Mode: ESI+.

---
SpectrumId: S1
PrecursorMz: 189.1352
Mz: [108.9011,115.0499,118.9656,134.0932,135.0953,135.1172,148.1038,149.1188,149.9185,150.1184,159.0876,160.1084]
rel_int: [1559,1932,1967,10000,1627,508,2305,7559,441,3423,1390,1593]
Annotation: No formula scored well. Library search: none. Retention time: 8.7 min.

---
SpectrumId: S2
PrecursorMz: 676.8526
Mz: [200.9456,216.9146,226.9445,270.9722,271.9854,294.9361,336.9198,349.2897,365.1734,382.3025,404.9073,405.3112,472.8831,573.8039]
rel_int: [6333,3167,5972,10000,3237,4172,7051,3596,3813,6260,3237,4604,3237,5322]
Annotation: Likely inorganic or metal-containing ion. (p = 0.65). Retention time: 9.0 min.

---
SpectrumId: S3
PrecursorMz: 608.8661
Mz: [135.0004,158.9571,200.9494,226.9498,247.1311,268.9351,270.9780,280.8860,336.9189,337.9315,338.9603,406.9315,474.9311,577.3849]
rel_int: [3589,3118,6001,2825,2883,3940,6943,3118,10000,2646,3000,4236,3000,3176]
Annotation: Likely inorganic or metal-containing ion. (p = 0.65). Retention time: 9.0 min.

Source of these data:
Mass spectrometer: maXis
This injection: run type: blank
Data set: CF sinusitis samples
Tags: cystic fibrosis, sinusitis, sputum
Accession: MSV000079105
